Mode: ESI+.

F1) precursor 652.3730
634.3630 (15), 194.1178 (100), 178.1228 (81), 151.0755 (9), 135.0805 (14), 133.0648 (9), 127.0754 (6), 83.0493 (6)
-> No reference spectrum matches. No formula scored well. Fragments with one fitting formula: 135.0805 C9H11O+, 127.0754 C7H11O2+, 83.0493 C5H7O+. Elutes at 311 s.

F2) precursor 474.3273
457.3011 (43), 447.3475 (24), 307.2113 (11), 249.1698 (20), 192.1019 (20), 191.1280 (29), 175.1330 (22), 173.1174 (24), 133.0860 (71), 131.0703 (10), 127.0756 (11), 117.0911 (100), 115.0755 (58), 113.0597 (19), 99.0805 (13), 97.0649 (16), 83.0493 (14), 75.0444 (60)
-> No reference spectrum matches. No formula scored well. Fragments with one fitting formula: 173.1174 C9H17O3+, 133.0860 C6H13O3+, 131.0703 C6H11O3+, 127.0756 C7H11O2+, 117.0911 C6H13O2+, 115.0755 C6H11O2+, 113.0597 C6H9O2+, 99.0805 C6H11O+, 97.0649 C6H9O+, 83.0493 C5H7O+, 75.0444 C3H7O2+. Elutes at 312 s.

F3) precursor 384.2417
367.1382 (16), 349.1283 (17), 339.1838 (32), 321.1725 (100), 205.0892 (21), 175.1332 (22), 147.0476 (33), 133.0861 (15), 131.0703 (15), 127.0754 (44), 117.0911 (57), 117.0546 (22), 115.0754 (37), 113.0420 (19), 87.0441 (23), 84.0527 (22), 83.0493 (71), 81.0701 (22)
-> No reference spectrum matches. No formula scored well. Fragments with one fitting formula: 133.0861 C6H13O3+, 131.0703 C6H11O3+, 127.0754 C7H11O2+, 117.0911 C6H13O2+, 117.0546 C5H9O3+, 115.0754 C6H11O2+, 87.0441 C4H7O2+, 83.0493 C5H7O+, 81.0701 C6H9+. Elutes at 312 s.

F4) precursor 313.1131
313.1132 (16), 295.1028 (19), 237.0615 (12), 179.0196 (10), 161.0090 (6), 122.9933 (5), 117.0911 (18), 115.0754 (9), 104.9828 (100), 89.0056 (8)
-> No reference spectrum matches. No formula scored well. Fragments with one fitting formula: 117.0911 C6H13O2+, 115.0754 C6H11O2+. Elutes at 313 s.

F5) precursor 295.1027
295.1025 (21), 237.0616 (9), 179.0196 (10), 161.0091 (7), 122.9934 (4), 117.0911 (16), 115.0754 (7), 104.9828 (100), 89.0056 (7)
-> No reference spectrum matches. No formula scored well. Fragments with one fitting formula: 117.0911 C6H13O2+, 115.0754 C6H11O2+. Elutes at 313 s.

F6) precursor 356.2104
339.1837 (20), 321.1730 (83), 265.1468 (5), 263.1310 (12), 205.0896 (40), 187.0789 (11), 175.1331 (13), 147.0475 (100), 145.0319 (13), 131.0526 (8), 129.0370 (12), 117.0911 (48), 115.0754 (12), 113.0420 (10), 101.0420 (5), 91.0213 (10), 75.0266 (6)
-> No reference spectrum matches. No formula scored well. Fragments with one fitting formula: 117.0911 C6H13O2+, 115.0754 C6H11O2+. Elutes at 314 s.

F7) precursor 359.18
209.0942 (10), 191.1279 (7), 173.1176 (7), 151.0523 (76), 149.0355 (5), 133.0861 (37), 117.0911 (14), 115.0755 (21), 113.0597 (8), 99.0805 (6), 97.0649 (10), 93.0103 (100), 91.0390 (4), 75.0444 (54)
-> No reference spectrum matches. No formula scored well. Fragments with one fitting formula: 173.1176 C9H17O3+, 133.0861 C6H13O3+, 117.0911 C6H13O2+, 115.0755 C6H11O2+, 113.0597 C6H9O2+, 99.0805 C6H11O+, 97.0649 C6H9O+, 75.0444 C3H7O2+. Elutes at 316 s.

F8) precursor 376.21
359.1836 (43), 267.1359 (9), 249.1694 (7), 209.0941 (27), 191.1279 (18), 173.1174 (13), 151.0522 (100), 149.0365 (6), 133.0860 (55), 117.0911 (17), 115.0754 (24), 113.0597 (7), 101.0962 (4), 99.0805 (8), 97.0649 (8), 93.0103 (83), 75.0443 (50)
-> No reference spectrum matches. No formula scored well. Fragments with one fitting formula: 173.1174 C9H17O3+, 133.0860 C6H13O3+, 117.0911 C6H13O2+, 115.0754 C6H11O2+, 113.0597 C6H9O2+, 99.0805 C6H11O+, 97.0649 C6H9O+, 75.0443 C3H7O2+. Elutes at 316 s.

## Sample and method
Source given for the study: environmental samples
Mass spectrometer: Q Exactive
Preparation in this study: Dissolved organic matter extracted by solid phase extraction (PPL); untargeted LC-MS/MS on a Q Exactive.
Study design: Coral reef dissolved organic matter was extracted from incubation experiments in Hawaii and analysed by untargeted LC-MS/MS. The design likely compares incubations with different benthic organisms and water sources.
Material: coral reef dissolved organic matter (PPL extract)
Setting: coral reef incubation experiment
Extract: solid phase extraction PPL
Data set: Coral reef DOM - REACTOME Hawaii 2017
Accession: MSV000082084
